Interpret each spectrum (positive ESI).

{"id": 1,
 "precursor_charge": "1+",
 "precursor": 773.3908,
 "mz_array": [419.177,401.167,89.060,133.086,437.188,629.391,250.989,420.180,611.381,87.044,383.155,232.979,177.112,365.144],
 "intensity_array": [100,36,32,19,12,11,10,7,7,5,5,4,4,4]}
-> By mass alone: 89.060 C4H9O2+, 87.044 C4H7O2+. Often a marker: 89.060 (polyethylene glycol unit); isomers are possible. Formula: undetermined. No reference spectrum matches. Retention 341 s.

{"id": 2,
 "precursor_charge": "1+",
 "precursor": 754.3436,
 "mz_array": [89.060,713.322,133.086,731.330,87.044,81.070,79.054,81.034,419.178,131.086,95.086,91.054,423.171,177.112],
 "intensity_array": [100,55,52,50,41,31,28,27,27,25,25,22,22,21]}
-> By mass alone: 131.086 C10H11+, 95.086 C7H11+, 91.054 C7H7+, 89.060 C4H9O2+, 87.044 C4H7O2+, 81.070 C6H9+, 81.034 C5H5O+, 79.054 C6H7+. Often a marker: 91.054 (benzyl or tropylium), 89.060 (polyethylene glycol unit); isomers are possible. Formula candidates: C33H56NO18+ (94% of fragment height). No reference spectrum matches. Retention 342 s.

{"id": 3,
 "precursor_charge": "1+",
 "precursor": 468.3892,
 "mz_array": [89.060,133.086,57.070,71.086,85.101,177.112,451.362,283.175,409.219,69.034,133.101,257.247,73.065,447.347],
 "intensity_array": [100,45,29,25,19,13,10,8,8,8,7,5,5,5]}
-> [M+NH4]+ of C24H50O7; a weak lead is Hexaethylene glycol monododecyl ether, CCCCCCCCCCCCOCCOCCOCCOCCOCCOCCO or something close to it. Retention 350 s.
Peak assignments: 57.070 = C4H9+; 69.034 = C4H5O+; 71.086 = C5H11+; 73.065 = C4H9O+; 85.101 = C6H13+; 257.247 = C16H33O2+; 283.175 = C12H27O7+; 451.362 = C24H51O7+
Possible structures for C24H50O7 [M+NH4]+ (probability): Hexaethylene glycol monododecyl ether, CCCCCCCCCCCCOCCOCCOCCOCCOCCOCCO (55%); none of these (45%)

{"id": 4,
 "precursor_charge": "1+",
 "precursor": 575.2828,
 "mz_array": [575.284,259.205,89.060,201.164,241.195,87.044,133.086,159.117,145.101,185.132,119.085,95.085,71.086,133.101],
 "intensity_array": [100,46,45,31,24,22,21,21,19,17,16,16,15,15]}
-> Formula candidates: C31H43O10+ (96% of fragment height). Assuming C31H43O10+: peaks explained: 259.205 C18H27O+, 241.195 C18H25+, 201.164 C15H21+, 185.132 C14H17+, 159.117 C12H15+, 145.101 C11H13+, 119.085 C9H11+, 95.085 C7H11+, 89.060 C4H9O2+, 87.044 C4H7O2+, 71.086 C5H11+. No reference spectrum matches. Retention 352 s.

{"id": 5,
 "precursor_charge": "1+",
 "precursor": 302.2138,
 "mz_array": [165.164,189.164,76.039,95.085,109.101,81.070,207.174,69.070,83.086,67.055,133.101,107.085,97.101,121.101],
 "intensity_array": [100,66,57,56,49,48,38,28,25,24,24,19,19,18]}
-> Best ion formula, uncertain: C16H32NO2S+. This scan alone may not settle the call. Retention 342 s.
Peak assignments: 67.055 = C5H7+; 69.070 = C5H9+; 76.039 = C2H6NO2+; 81.070 = C6H9+; 83.086 = C6H11+; 95.085 = C7H11+; 97.101 = C7H13+; 107.085 = C8H11+; 109.101 = C8H13+; 121.101 = C9H13+; 165.164 = C12H21+; 189.164 = C14H21+; 207.174 = C14H23O+

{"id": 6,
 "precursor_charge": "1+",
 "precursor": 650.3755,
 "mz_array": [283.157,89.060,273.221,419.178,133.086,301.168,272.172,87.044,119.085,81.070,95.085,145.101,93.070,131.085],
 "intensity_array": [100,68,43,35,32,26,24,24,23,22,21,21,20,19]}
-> By mass alone: 145.101 C11H13+, 131.085 C10H11+, 119.085 C9H11+, 95.085 C7H11+, 93.070 C7H9+, 89.060 C4H9O2+, 87.044 C4H7O2+, 81.070 C6H9+. Often a marker: 89.060 (polyethylene glycol unit); isomers are possible. Formula candidates: C31H56NO13+ (95% of fragment height). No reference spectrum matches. Retention 339 s.

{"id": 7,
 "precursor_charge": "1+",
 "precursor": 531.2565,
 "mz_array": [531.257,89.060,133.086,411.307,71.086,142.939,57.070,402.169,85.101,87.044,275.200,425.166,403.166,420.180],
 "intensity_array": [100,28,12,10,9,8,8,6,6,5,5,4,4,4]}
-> By mass alone: 89.060 C4H9O2+, 87.044 C4H7O2+, 85.101 C6H13+, 71.086 C5H11+, 57.070 C4H9+. Often a marker: 89.060 (polyethylene glycol unit); isomers are possible. Formula: undetermined. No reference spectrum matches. Retention 348 s.

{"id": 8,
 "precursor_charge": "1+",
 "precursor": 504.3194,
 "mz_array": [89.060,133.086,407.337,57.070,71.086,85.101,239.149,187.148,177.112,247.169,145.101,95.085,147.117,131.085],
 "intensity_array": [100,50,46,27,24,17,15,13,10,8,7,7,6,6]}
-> [M+NH4]+ of C22H46O9S; a weak lead is C12-alkyl-5-ethoxy-sulfate, CCCCCCCCCCCCOCCOCCOCCOCCOCCOS(=O)(=O)O or something close to it. This scan alone may not settle the call. Retention 347 s.
Peak assignments: 57.070 = C4H9+; 71.086 = C5H11+; 85.101 = C6H13+; 89.060 = C4H9O2+; 95.085 = C7H11+; 131.085 = C10H11+; 145.101 = C11H13+; 147.117 = C11H15+; 177.112 = C8H17O4+; 187.148 = C14H19+; 239.149 = C10H23O6+; 247.169 = C16H23O2+; 407.337 = C22H47O6+
Possible structures for C22H46O9S [M+NH4]+ (probability): C12-alkyl-5-ethoxy-sulfate, CCCCCCCCCCCCOCCOCCOCCOCCOCCOS(=O)(=O)O (53%); none of these (47%)

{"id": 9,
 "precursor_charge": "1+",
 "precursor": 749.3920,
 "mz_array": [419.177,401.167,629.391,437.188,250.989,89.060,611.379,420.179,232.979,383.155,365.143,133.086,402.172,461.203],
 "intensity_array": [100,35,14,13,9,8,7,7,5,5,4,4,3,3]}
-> By mass alone: 89.060 C4H9O2+. Formula candidates: C36H61O16+ (92% of fragment height). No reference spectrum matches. Retention 341 s.

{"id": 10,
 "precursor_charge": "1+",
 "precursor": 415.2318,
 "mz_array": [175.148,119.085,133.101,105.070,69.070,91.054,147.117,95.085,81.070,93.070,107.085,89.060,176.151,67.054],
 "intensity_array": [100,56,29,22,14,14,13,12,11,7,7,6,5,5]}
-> Ion C21H35O8+, likely [M+H]+ of C21H34O8; structure open. Retention 343 s.
Peak assignments: 67.054 = C5H7+; 69.070 = C5H9+; 81.070 = C6H9+; 89.060 = C4H9O2+; 91.054 = C7H7+; 93.070 = C7H9+; 95.085 = C7H11+; 105.070 = C8H9+; 107.085 = C8H11+; 119.085 = C9H11+; 147.117 = C11H15+; 175.148 = C13H19+
Possible structures for C21H34O8 [M+H]+ (probability): CC(=O)OC(C)C=CC1=C(C)CC(OC2OC(CO)C(O)C(O)C2O)CC1(C)C (in silico) (11%); none of these (89%)

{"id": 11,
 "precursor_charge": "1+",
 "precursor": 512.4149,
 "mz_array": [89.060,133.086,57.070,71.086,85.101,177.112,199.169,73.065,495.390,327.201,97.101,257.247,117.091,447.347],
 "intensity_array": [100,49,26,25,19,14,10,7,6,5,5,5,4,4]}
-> [M+NH4]+ of C26H54O8; a weak lead is Dodecylheptaglycol, CCCCCCCCCCCCOCCOCCOCCOCCOCCOCCOCCO or something close to it. Retention 354 s.
Peak assignments: 57.070 = C4H9+; 71.086 = C5H11+; 73.065 = C4H9O+; 85.101 = C6H13+; 89.060 = C4H9O2+; 97.101 = C7H13+; 117.091 = C6H13O2+; 177.112 = C8H17O4+; 199.169 = C12H23O2+; 257.247 = C16H33O2+; 327.201 = C14H31O8+; 495.390 = C26H55O8+
Possible structures for C26H54O8 [M+NH4]+ (probability): Dodecylheptaglycol, CCCCCCCCCCCCOCCOCCOCCOCCOCCOCCOCCO (53%); none of these (47%)

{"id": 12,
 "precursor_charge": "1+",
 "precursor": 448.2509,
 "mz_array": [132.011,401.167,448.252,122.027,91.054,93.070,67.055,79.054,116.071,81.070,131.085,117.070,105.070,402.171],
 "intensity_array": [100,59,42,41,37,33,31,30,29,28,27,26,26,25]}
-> By mass alone: 131.085 C10H11+, 117.070 C9H9+, 116.071 C5H10NO2+, 105.070 C8H9+, 93.070 C7H9+, 91.054 C7H7+, 81.070 C6H9+, 79.054 C6H7+, 67.055 C5H7+. Often a marker: 91.054 (benzyl or tropylium); isomers are possible. Formula: undetermined. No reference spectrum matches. Retention 351 s.

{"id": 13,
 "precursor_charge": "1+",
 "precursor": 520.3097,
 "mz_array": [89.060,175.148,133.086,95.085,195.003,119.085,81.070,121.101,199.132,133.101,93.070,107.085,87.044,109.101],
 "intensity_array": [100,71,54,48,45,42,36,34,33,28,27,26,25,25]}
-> Best ion formula, uncertain: C23H47NNaO10+. Another ion of the same compound would help confirm this. Retention 344 s.
Peak assignments: 81.070 = C6H9+; 87.044 = C4H7O2+; 89.060 = C4H9O2+; 93.070 = C7H9+; 95.085 = C7H11+; 107.085 = C8H11+; 109.101 = C8H13+; 119.085 = C9H11+; 121.101 = C9H13+; 175.148 = C13H19+; 199.132 = C11H19O3+

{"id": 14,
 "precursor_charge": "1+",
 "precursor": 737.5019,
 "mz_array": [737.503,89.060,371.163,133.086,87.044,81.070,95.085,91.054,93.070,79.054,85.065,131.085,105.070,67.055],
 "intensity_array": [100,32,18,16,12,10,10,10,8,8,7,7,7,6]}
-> Likely PPG (12), CC(O)COC(C)COC(C)COC(C)COC(C)COC(C)COC(C)COC(C)COC(C)COC(C)COC(C)COC(C)CO (C36H74O13, [M+Na]+). Another ion of the same compound would help confirm this. Retention 346 s.
Peak assignments: 67.055 = C5H7+; 79.054 = C6H7+; 81.070 = C6H9+; 85.065 = C5H9O+; 87.044 = C4H7O2+; 89.060 = C4H9O2+ (*COC(C)CO); 91.054 = C7H7+; 93.070 = C7H9+; 95.085 = C7H11+; 105.070 = C8H9+; 131.085 = C10H11+; 737.503 = precursor

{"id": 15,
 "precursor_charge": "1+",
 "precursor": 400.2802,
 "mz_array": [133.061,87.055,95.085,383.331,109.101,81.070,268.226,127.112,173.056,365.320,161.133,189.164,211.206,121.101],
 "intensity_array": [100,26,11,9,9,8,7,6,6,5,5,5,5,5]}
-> [M+H]+ of C20H37N3O5; a weak lead is CCCCCCCCCCCCCC(=O)NCC(=O)NC(CC(N)=O)C(=O)O or something close to it. Retention 345 s.
Peak assignments: 81.070 = C6H9+; 87.055 = C3H7N2O+; 95.085 = C7H11+; 109.101 = C8H13+; 121.101 = C9H13+; 127.112 = C8H15O+; 133.061 = C4H9N2O3+; 161.133 = C12H17+; 173.056 = C6H9N2O4+; 189.164 = C14H21+; 211.206 = C14H27O+; 268.226 = C16H30NO2+
Possible structures for C20H37N3O5 [M+H]+ (probability): CCCCCCCCCCCCCC(=O)NCC(=O)NC(CC(N)=O)C(=O)O (65%); none of these (35%)

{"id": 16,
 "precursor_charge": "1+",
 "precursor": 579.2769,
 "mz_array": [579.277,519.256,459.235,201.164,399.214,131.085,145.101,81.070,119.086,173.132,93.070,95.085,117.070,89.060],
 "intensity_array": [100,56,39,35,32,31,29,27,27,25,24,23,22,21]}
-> Best ion formula, uncertain: C28H44NaO11+. Retention 342 s.
Peak assignments: 81.070 = C6H9+; 89.060 = C4H9O2+; 93.070 = C7H9+; 95.085 = C7H11+; 117.070 = C9H9+; 119.086 = C9H11+; 131.085 = C10H11+; 145.101 = C11H13+; 173.132 = C13H17+; 201.164 = C15H21+; 399.214 = C22H32NaO5+; 519.256 = C26H40NaO9+; 579.277 = precursor

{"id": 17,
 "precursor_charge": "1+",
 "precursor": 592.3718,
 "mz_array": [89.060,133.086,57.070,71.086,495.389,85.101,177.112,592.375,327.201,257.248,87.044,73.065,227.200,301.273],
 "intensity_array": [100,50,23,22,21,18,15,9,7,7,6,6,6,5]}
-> [M+NH4]+ of C26H54O11S; a weak lead is CCCCCCCCCCCCOCCOCCOCCOCCOCCOCCOCCOS(=O)(=O)O or something close to it. Class: Organic sulfuric acids and derivatives. Retention 353 s.
Peak assignments: 57.070 = C4H9+; 71.086 = C5H11+; 73.065 = C4H9O+; 85.101 = C6H13+; 87.044 = C4H7O2+; 89.060 = C4H9O2+; 177.112 = C8H17O4+; 227.200 = C14H27O2+; 257.248 = C16H33O2+; 301.273 = C18H37O3+; 327.201 = C14H31O8+; 495.389 = C26H55O8+; 592.375 = precursor
Possible structures for C26H54O11S [M+NH4]+ (probability): CCCCCCCCCCCCOCCOCCOCCOCCOCCOCCOCCOS(=O)(=O)O (55%); none of these (45%)

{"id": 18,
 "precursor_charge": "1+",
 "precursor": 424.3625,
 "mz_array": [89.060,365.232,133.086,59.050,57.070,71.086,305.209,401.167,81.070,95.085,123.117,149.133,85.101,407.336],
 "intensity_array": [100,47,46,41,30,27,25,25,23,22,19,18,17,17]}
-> [M+NH4]+ of C22H46O6; a weak lead is Laureth-5, CCCCCCCCCCCCOCCOCCOCCOCCOCCO or something close to it. Retention 349 s.
Peak assignments: 57.070 = C4H9+; 59.050 = C3H7O+; 71.086 = C5H11+; 81.070 = C6H9+; 85.101 = C6H13+; 95.085 = C7H11+; 123.117 = C9H15+; 149.133 = C11H17+; 407.336 = C22H47O6+
Possible structures for C22H46O6 [M+NH4]+ (probability): Laureth-5, CCCCCCCCCCCCOCCOCCOCCOCCOCCO (45%); none of these (55%)

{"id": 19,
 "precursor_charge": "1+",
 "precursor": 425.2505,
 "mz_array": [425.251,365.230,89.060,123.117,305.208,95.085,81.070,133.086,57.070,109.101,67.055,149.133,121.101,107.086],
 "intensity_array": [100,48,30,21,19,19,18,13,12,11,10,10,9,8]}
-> Ion C21H38NaO7+, likely [M+Na]+ of C21H38O7; structure open. This scan alone may not settle the call. Retention 350 s.
Peak assignments: 57.070 = C4H9+; 67.055 = C5H7+; 81.070 = C6H9+; 89.060 = C4H9O2+; 95.085 = C7H11+; 107.086 = C8H11+; 109.101 = C8H13+; 121.101 = C9H13+; 123.117 = C9H15+; 149.133 = C11H17+; 305.208 = C17H30NaO3+; 365.230 = C19H34NaO5+; 425.251 = precursor

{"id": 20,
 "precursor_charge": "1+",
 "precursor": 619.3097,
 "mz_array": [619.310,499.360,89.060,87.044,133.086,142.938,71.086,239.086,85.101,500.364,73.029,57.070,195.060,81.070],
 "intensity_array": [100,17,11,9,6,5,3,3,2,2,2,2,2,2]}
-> By mass alone: 89.060 C4H9O2+, 87.044 C4H7O2+, 85.101 C6H13+, 81.070 C6H9+, 73.029 C3H5O2+, 71.086 C5H11+, 57.070 C4H9+. Often a marker: 89.060 (polyethylene glycol unit); isomers are possible. Formula: undetermined. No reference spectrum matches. Retention 352 s.

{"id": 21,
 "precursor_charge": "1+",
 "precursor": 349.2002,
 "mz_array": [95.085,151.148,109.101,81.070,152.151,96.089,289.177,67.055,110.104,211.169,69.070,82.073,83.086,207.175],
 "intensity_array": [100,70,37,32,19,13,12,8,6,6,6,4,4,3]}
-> Best ion formula, uncertain: C20H29O5+. The call may need more than this one scan. Retention 345 s.
Peak assignments: 67.055 = C5H7+; 69.070 = C5H9+; 81.070 = C6H9+; 95.085 = C7H11+; 109.101 = C8H13+; 151.148 = C11H19+; 211.169 = C13H23O2+

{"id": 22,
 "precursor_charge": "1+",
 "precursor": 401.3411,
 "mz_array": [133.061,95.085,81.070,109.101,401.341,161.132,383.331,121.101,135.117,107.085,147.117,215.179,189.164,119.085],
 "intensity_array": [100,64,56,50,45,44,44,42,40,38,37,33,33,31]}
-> Composition C27H45O2+; not identified further. Retention 343 s.
Peak assignments: 81.070 = C6H9+; 95.085 = C7H11+; 107.085 = C8H11+; 109.101 = C8H13+; 119.085 = C9H11+; 121.101 = C9H13+; 135.117 = C10H15+; 147.117 = C11H15+; 161.132 = C12H17+; 189.164 = C14H21+; 215.179 = C16H23+; 383.331 = C27H43O+; 401.341 = precursor

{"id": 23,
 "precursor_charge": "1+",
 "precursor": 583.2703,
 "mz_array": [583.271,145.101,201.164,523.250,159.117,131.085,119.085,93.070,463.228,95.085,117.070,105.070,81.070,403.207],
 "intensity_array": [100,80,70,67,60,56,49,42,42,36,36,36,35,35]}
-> Ion C27H44NaO12+, likely [M+Na]+ of C27H44O12; structure open. Another ion of the same compound would help confirm this. Retention 348 s.
Peak assignments: 81.070 = C6H9+; 93.070 = C7H9+; 95.085 = C7H11+; 105.070 = C8H9+; 117.070 = C9H9+; 119.085 = C9H11+; 131.085 = C10H11+; 145.101 = C11H13+; 159.117 = C12H15+; 201.164 = C15H21+; 403.207 = C21H32NaO6+; 463.228 = C23H36NaO8+; 523.250 = C25H40NaO10+; 583.271 = precursor

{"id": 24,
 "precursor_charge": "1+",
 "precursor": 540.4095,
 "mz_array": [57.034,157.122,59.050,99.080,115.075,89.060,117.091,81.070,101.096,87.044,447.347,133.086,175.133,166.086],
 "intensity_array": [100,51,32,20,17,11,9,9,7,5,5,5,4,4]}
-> Ion C27H58NO9+, likely [M+NH4]+ of C27H54O9; structure open. This scan alone may not settle the call. Retention 353 s.
Peak assignments: 57.034 = C3H5O+; 59.050 = C3H7O+; 81.070 = C6H9+; 87.044 = C4H7O2+; 89.060 = C4H9O2+; 99.080 = C6H11O+; 101.096 = C6H13O+; 115.075 = C6H11O2+; 117.091 = C6H13O2+; 157.122 = C9H17O2+; 175.133 = C9H19O3+
Possible structures for C27H54O9 [M+NH4]+ (probability): C=CCOCC(C)OCC(C)OCC(C)OCC(C)OCC(C)OCC(C)OCC(C)OCC(C)O (in silico) (7%); C=CCOC(C)COC(C)COC(C)COC(C)COC(C)COC(C)COC(C)COC(C)CO (in silico) (4%); none of these (89%)

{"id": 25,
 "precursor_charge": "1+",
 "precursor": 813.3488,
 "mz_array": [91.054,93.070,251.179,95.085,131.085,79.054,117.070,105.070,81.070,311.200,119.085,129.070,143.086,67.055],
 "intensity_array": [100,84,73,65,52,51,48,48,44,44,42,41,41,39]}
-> By mass alone: 143.086 C11H11+, 131.085 C10H11+, 129.070 C10H9+, 119.085 C9H11+, 117.070 C9H9+, 105.070 C8H9+, 95.085 C7H11+, 93.070 C7H9+, 91.054 C7H7+, 81.070 C6H9+, 79.054 C6H7+, 67.055 C5H7+. Often a marker: 91.054 (benzyl or tropylium); isomers are possible. Formula: undetermined. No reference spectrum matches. Retention 354 s.

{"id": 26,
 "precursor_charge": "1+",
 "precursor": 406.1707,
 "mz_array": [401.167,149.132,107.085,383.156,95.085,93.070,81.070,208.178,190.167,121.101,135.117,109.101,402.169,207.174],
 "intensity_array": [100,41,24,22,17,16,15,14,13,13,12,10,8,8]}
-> By mass alone: 149.132 C11H17+, 135.117 C10H15+, 121.101 C9H13+, 109.101 C8H13+, 107.085 C8H11+, 95.085 C7H11+, 93.070 C7H9+, 81.070 C6H9+. Formula: undetermined. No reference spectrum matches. Retention 351 s.

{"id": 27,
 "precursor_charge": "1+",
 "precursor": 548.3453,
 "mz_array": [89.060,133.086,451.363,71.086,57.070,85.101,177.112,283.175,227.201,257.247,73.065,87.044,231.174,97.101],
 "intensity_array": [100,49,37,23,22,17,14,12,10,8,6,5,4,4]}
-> [M+NH4]+ of C24H50O10S; a weak lead is CCCCCCCCCCCCOCCOCCOCCOCCOCCOCCOS(=O)(=O)O or something close to it. Class: Organic sulfuric acids and derivatives. Retention 351 s.
Peak assignments: 57.070 = C4H9+; 71.086 = C5H11+; 73.065 = C4H9O+; 85.101 = C6H13+; 87.044 = C4H7O2+; 89.060 = C4H9O2+; 177.112 = C8H17O4+; 227.201 = C14H27O2+; 257.247 = C16H33O2+; 283.175 = C12H27O7+; 451.363 = C24H51O7+
Possible structures for C24H50O10S [M+NH4]+ (probability): CCCCCCCCCCCCOCCOCCOCCOCCOCCOCCOS(=O)(=O)O (58%); none of these (42%)

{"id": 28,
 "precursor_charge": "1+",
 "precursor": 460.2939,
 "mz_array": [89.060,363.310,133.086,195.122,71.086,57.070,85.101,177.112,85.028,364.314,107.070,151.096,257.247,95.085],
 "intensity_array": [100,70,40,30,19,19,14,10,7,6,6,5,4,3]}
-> [M+NH4]+ of C20H42O8S; a weak lead is CCCCCCCCCCCCOCCOCCOCCOCCOS(=O)(=O)O or something close to it. Retention 344 s.
Peak assignments: 57.070 = C4H9+; 71.086 = C5H11+; 85.028 = C4H5O2+; 85.101 = C6H13+; 89.060 = C4H9O2+; 107.070 = C4H11O3+; 151.096 = C6H15O4+; 177.112 = C8H17O4+; 195.122 = C8H19O5+; 363.310 = C20H43O5+
Possible structures for C20H42O8S [M+NH4]+ (probability): CCCCCCCCCCCCOCCOCCOCCOCCOS(=O)(=O)O (56%); none of these (44%)

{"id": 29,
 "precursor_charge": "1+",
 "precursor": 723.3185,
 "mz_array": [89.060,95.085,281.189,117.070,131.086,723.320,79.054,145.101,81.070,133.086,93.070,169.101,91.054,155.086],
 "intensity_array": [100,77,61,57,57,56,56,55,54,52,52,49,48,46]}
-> Ion C34H52NaO15+, likely [M+Na]+ of C34H52O15; structure open. Another ion of the same compound would help confirm this. Retention 340 s.
Peak assignments: 79.054 = C6H7+; 81.070 = C6H9+; 89.060 = C4H9O2+; 91.054 = C7H7+; 93.070 = C7H9+; 95.085 = C7H11+; 117.070 = C9H9+; 131.086 = C10H11+; 145.101 = C11H13+; 155.086 = C12H11+; 169.101 = C13H13+; 281.189 = C20H25O+; 723.320 = precursor

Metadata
Sample origin: Homo sapiens
Instrument: Q Exactive
Study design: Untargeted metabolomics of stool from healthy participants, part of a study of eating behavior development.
Clinical group: healthy
Method: C18 RP-UHPLC, Q Exactive, positive mode
Extract: ethanol-water (9:1)
Material: stool
Dataset: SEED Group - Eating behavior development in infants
